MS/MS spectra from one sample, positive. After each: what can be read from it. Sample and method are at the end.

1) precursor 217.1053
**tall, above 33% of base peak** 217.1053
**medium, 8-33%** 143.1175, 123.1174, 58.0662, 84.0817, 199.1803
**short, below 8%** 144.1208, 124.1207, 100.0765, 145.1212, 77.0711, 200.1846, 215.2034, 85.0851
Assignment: Fragments with one fitting formula: 100.0765 C5H10NO+. Elutes at 5.9 min.

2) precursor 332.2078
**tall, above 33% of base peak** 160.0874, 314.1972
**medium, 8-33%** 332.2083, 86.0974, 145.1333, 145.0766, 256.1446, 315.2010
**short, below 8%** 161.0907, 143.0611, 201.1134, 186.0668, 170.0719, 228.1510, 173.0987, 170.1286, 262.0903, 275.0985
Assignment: Mass differences fit H2O to 314.1972. Fragments with one fitting formula: 160.0874 C9H10N3+, 145.0766 C9H9N2+, 143.0611 C9H7N2+. Elutes at 8.3 min.

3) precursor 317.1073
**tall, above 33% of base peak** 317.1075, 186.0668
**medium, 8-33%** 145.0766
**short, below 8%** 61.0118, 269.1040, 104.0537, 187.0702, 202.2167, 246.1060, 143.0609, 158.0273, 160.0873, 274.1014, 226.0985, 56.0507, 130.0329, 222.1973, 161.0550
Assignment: Ranked ion formulas (unconfirmed): C15H17N4O2S+ (60% of fragment height). If right, neutral C15H16N4O2S, [M+H]+. Assuming C15H17N4O2S+: main product ions: 269.1040 C14H13N4O2+, 186.0668 C10H8N3O+, 145.0766 C9H9N2+, 143.0609 C9H7N2+, 104.0537 C4H10NS+, 61.0118 C2H5S+. Mass differences fit CH4S to 269.1040. Elutes at 8.4 min.

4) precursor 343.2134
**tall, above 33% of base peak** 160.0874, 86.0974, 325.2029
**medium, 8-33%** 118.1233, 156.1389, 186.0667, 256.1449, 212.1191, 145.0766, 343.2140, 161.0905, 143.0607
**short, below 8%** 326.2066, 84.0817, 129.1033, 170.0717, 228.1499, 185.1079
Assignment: Mass differences fit H2O to 325.2029. Fragments with one fitting formula: 160.0874 C9H10N3+, 156.1389 C9H18NO+, 145.0766 C9H9N2+, 143.0607 C9H7N2+, 118.1233 C6H16NO+. Elutes at 8.6 min.

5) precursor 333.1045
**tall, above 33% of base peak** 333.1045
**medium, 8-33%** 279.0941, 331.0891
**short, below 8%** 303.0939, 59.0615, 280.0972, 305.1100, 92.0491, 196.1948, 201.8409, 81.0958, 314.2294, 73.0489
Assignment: Ranked ion formulas (unconfirmed): C20H14FN2O2+ (53% of fragment height). Mass differences fit CH2O to 303.0939. Elutes at 8.6 min.

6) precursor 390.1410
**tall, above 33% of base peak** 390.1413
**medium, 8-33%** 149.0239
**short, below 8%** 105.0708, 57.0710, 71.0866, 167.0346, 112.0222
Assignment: Ranked ion formulas (unconfirmed): C16H24NO10+ (67% of fragment height). Fragments with one fitting formula: 105.0708 C8H9+. Elutes at 9.3 min.

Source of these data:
Organism or sample type: Homo sapiens
Instrument: Q Exactive
Material: cultured cells
Title: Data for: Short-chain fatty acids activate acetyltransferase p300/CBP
